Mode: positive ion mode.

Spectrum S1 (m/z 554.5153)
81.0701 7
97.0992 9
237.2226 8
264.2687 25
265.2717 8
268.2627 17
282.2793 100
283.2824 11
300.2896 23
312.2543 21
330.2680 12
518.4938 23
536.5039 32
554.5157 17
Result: Likely formula C34H67NO4 ([M+H]+, ion C34H68NO4+). Estimated probability 0.88. It comes off at 502 s.
Peaks:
  81.0701: C6H9+
  264.2687: C18H34N+
  268.2627: C17H34NO+
  282.2793: C18H36NO+
  300.2896: C18H38NO2+
  536.5039: C34H66NO3+ (H2O lost)
  554.5157: C34H68NO4+ (precursor)

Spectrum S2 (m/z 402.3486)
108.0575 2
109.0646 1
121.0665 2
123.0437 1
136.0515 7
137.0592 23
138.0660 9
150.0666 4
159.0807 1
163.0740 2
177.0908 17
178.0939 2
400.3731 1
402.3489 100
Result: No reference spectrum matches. No confident formula. Low-mass fragments fit 123.0437 C7H7O2+, 109.0646 C7H9O+. It comes off at 502 s.

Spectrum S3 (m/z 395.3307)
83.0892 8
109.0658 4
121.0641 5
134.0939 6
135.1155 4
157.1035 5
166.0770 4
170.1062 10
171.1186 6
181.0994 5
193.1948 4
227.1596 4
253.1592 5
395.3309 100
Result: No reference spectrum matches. No confident formula. Low-mass fragments fit 121.0641 C8H9O+. It comes off at 504 s.

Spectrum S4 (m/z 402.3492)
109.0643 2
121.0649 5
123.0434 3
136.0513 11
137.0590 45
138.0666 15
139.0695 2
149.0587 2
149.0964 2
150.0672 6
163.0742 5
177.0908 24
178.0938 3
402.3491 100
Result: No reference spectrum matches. Ranked ion formulas (unconfirmed): C23H49NO2P+ 0.09. Low-mass fragments fit 123.0434 C7H7O2+, 121.0649 C8H9O+. It comes off at 504 s.

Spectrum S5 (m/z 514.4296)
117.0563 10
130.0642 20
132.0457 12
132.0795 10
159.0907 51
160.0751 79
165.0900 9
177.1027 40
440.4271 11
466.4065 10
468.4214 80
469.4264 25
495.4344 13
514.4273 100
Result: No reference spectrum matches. No confident formula. Precursor loses CH2O2 to 468.4214, C2H2O3 to 440.4271. Low-mass fragments fit 159.0907 C10H11N2+, 130.0642 C9H8N+. Commonly read as 159.0907 (tryptophan immonium), 130.0642 (indole methylene), though other structures fit. It comes off at 507 s.

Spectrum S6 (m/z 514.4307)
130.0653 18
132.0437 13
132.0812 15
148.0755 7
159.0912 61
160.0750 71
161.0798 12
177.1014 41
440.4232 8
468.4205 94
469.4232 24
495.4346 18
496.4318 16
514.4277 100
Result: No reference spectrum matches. No confident formula. Low-mass fragments fit 159.0912 C10H11N2+, 130.0653 C9H8N+. Commonly read as 159.0912 (tryptophan immonium), 130.0653 (indole methylene), though other structures fit. It comes off at 508 s.

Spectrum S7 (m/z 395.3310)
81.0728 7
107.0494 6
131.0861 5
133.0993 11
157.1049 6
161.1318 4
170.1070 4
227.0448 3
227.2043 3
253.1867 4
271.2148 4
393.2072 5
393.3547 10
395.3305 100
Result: Ion formula probably C28H43O+. It comes off at 511 s.

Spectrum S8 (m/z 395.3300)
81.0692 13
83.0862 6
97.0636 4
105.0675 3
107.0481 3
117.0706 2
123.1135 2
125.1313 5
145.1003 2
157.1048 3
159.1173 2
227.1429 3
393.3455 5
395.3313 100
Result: Ion formula probably C28H43O+. Estimated probability 0.68. It comes off at 511 s.
Chance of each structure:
  1alpha-hydroxyvitamin D2, C=C1C(=CC=C2CCCC3(C)C2CCC3C(C)C=CC(C)C(C)C)CC(O)CC1O as [M+H-H2O]+ (0.25)
  CC(C)C(C)C=CC(C)C1CCC2C3=CC(=O)C45CC4CCC5(C)C3CCC21C as [M+H]+ (0.06)
  Ergosta-4,7,22-trien-3-one, CC(C)C(C)C=CC(C)C1CCC2C3=CCC4=CC(=O)CCC4(C)C3CCC21C as [M+H]+ (0.06)
  C=CC(C)CCCC(C)C1CCC2C3C=CC4=CC(=O)CCC4(C)C3CCC12C as [M+H]+ (0.03)
  none of these (0.60)
Peaks:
  81.0692: C6H9+
  83.0862: C6H11+
  97.0636: C6H9O+
  107.0481: C7H7O+
  125.1313: C9H17+
  145.1003: C11H13+
  227.1429: C16H19O+ (C12H24 lost)
  395.3313: C28H43O+ (precursor)

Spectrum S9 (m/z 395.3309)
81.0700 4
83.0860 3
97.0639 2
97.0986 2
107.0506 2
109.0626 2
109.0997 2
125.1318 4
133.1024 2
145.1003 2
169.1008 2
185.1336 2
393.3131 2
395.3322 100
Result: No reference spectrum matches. No confident formula. Low-mass fragments fit 169.1008 C13H13+, 145.1003 C11H13+, 125.1318 C9H17+, 81.0700 C6H9+. It comes off at 512 s.

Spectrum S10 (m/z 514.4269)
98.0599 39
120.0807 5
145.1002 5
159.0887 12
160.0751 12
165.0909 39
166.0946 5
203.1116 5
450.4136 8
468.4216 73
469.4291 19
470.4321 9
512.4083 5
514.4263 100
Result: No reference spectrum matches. Ranked ion formulas (unconfirmed): C30H60NO3S+ 0.14. Precursor loses CH2O2 to 468.4216. Low-mass fragments fit 165.0909 C10H13O2+, 145.1002 C11H13+, 120.0807 C8H10N+, 98.0599 C5H8NO+. It comes off at 512 s.

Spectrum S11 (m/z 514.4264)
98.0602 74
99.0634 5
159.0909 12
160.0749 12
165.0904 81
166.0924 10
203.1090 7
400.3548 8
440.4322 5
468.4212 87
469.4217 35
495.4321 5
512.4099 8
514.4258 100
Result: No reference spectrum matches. Ranked ion formulas (unconfirmed): C30H60NO3S+ 0.10. Precursor loses CH2O2 to 468.4212. Low-mass fragments fit 159.0909 C10H11N2+, 98.0602 C5H8NO+. It comes off at 513 s.

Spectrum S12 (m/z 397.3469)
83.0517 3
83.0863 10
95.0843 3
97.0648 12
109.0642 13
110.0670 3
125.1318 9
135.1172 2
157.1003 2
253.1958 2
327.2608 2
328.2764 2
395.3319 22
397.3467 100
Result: Composition C28H45O+; not identified further. A better scan would help confirm this. It comes off at 514 s.

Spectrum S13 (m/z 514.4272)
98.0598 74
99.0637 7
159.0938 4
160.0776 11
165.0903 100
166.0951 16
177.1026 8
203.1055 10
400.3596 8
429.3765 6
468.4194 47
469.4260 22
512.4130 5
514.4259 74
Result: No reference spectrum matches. Ranked ion formulas (unconfirmed): C33H56NO3+ 0.48. Precursor loses CH2O2 to 468.4194. Low-mass fragments fit 98.0598 C5H8NO+. It comes off at 514 s.

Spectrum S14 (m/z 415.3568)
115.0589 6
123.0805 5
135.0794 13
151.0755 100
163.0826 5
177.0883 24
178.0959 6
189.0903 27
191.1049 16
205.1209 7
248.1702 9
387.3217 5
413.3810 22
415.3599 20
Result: Ion formula probably C28H47O2+. Likely class: Prenol lipids. Estimated probability 0.86. It comes off at 514 s.
Chance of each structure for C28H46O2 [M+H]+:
  CC(=CCCC1(C)CCc2cc(O)c(C)c(C)c2O1)CCCC(C)CCCC(C)C (0.14)
  CC(C)=CCCC(C)CCCC(C)CCCC1(C)CCc2cc(O)c(C)c(C)c2O1 (0.11)
  CC(=CCCC(C)CCCC1(C)CCc2cc(O)c(C)c(C)c2O1)CCCC(C)C (0.10)
  CC(C)=CCCC(C)CCCC(C)CCCC1(C)CCc2c(C)c(O)cc(C)c2O1 (0.08)
  CC(=CCCC(C)CCCC1(C)CCc2c(C)c(O)cc(C)c2O1)CCCC(C)C (0.07)
  none of these (0.50)
Peaks:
  123.0805: C8H11O+
  135.0794: C9H11O+
  151.0755: C9H11O2+
  189.0903: C12H13O2+
  191.1049: C12H15O2+
  205.1209: C13H17O2+
  415.3599: C28H47O2+ (precursor)

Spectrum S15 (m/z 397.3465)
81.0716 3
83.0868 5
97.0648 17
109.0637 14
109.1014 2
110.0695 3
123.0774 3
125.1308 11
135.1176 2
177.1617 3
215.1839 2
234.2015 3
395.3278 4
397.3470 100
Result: Ion formula probably C28H45O+. It comes off at 515 s.

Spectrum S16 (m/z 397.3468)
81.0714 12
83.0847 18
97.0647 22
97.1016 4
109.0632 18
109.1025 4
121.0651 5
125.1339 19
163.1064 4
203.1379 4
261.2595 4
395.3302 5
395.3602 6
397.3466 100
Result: Composition C28H45O+; not identified further. A better scan would help confirm this. It comes off at 516 s.

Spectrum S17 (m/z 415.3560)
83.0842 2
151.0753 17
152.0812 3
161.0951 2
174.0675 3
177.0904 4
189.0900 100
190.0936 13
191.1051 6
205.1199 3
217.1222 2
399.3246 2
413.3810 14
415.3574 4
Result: Ion formula probably C28H47O2+. Estimated probability 0.66. It comes off at 516 s.
Chance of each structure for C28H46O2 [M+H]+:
  dehydro-gamma-tocopherol, Cc1c(O)cc2c(c1C)OC(C)(CCCC(C)CCCC(C)CCCC(C)C)C=C2 (0.20)
  Cc1cc(O)c(C)c2c1OC(C)(CCCC(C)CCCC(C)CCCC(C)C)C=C2 (0.07)
  CC(=CCCC1(C)CCc2c(C)c(O)cc(C)c2O1)CCCC(C)CCCC(C)C (0.04)
  CC(C)=CCCC(C)CCCC(C)CCCC1(C)CCc2cc(O)c(C)c(C)c2O1 (0.03)
  none of these (0.66)
Peaks:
  151.0753: C9H11O2+
  177.0904: C11H13O2+
  189.0900: C12H13O2+
  191.1051: C12H15O2+
  415.3574: C28H47O2+ (precursor)

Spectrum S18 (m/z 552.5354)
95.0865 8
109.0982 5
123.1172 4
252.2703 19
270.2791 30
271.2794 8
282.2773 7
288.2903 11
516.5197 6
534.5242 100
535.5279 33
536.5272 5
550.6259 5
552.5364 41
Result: Likely formula C35H69NO3 ([M+H]+, ion C35H70NO3+). A better scan would help confirm this. Estimated probability 0.86. It comes off at 517 s.
Peaks:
  123.1172: C9H15+
  270.2791: C17H36NO+
  282.2773: C18H36NO+
  534.5242: C35H68NO2+ (H2O lost)
  552.5364: C35H70NO3+ (precursor)

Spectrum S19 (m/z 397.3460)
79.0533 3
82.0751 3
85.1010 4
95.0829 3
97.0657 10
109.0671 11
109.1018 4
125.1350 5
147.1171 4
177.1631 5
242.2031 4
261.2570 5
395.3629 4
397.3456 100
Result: Ion formula probably C28H45O+. It comes off at 517 s.

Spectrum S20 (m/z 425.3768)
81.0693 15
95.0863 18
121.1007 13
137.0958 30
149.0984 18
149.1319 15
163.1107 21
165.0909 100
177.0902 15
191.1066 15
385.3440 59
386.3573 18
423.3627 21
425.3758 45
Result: Ion formula probably C30H49O+. It comes off at 519 s.

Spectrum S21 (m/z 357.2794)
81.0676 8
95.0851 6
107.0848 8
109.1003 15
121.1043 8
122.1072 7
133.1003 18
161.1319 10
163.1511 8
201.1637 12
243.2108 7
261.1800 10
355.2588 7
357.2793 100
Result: Composition C24H37O2+; not identified further. It comes off at 520 s.

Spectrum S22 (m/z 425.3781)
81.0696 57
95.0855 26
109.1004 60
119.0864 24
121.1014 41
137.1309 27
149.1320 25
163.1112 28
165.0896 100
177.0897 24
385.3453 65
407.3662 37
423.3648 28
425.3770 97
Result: Composition C30H49O+; not identified further. Estimated probability 0.98. It comes off at 520 s.
Chance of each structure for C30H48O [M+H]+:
  Lupenone, C=C(C)C1CCC2(C)CCC3(C)C(CCC4C5(C)CCC(=O)C(C)(C)C5CCC43C)C12 (0.25)
  none of these (0.75)
Peaks:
  81.0696: C6H9+
  95.0855: C7H11+
  109.1004: C8H13+
  121.1014: C9H13+
  149.1320: C11H17+
  163.1112: C11H15O+
  385.3453: C27H45O+ (C3H4 lost)
  407.3662: C30H47+ (H2O lost)
  425.3770: C30H49O+ (precursor)

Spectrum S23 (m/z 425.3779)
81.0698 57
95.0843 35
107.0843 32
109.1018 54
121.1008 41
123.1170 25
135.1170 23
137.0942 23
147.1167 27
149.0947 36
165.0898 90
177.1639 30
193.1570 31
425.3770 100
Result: Composition C30H49O+; not identified further. A better scan would help confirm this. Estimated probability 0.97. It comes off at 521 s.
Chance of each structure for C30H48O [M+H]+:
  Lupenone, C=C(C)C1CCC2(C)CCC3(C)C(CCC4C5(C)CCC(=O)C(C)(C)C5CCC43C)C12 (0.19)
  CC(C)C1CCC2=C3CCC4C5C6OCC5(CCC6(C)C)CCC4(C)C3(C)CCC21C (0.04)
  none of these (0.77)
Peaks:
  81.0698: C6H9+
  95.0843: C7H11+
  107.0843: C8H11+
  121.1008: C9H13+
  123.1170: C9H15+
  135.1170: C10H15+
  147.1167: C11H15+
  149.0947: C10H13O+
  177.1639: C13H21+
  193.1570: C13H21O+
  425.3770: C30H49O+ (precursor)

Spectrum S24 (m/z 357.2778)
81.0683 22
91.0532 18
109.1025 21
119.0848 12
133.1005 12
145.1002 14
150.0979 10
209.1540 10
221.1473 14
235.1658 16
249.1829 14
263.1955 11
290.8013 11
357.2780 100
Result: Ion formula probably C24H37O2+. It comes off at 521 s.

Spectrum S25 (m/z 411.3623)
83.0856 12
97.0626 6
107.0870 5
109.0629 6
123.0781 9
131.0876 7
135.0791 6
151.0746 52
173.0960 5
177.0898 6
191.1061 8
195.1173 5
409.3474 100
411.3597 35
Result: Ion formula probably C29H47O+. A better scan would help confirm this. It comes off at 521 s.

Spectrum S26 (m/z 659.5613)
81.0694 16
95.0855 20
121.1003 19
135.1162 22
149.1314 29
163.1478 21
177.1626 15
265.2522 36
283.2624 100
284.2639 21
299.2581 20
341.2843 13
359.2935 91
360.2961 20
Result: Likely formula C42H74O5 ([M+H]+, ion C42H75O5+). Estimated probability 0.88. It comes off at 522 s.
Peaks:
  81.0694: C6H9+
  95.0855: C7H11+
  121.1003: C9H13+
  135.1162: C10H15+
  149.1314: C11H17+
  163.1478: C12H19+
  177.1626: C13H21+
  265.2522: C18H33O+
  283.2624: C18H35O2+
  299.2581: C18H35O3+
  359.2935: C24H39O2+

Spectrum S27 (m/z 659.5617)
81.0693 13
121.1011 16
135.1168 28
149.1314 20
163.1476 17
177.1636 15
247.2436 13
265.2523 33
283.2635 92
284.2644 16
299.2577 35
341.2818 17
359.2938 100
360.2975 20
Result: Likely formula C42H74O5 ([M+H]+, ion C42H75O5+). Likely class: Steroids and steroid derivatives. Estimated probability 0.87. It comes off at 523 s.
Peaks:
  81.0693: C6H9+
  121.1011: C9H13+
  135.1168: C10H15+
  149.1314: C11H17+
  163.1476: C12H19+
  177.1636: C13H21+
  265.2523: C18H33O+
  299.2577: C18H35O3+
  341.2818: C24H37O+
  359.2938: C24H39O2+

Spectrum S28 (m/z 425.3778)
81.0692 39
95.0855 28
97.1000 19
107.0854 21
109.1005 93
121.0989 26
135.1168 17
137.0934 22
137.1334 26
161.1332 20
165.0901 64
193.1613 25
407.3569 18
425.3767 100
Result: Composition C30H49O+; not identified further. It comes off at 523 s.

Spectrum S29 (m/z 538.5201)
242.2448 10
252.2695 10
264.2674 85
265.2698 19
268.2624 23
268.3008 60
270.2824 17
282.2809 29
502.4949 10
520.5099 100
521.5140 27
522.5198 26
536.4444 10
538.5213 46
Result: Composition C34H68NO3+; not identified further. It comes off at 524 s.

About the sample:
Species: Homo sapiens
Acquired on: maXis
Preparation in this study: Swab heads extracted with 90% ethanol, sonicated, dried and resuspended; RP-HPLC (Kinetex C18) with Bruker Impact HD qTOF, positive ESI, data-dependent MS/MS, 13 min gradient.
Sample metadata: material: feces (swab extract); extract: 90% ethanol; method: RP C18 LC-MS/MS positive, maXis qTOF
Project: AMG 500 antibiotics 09222016
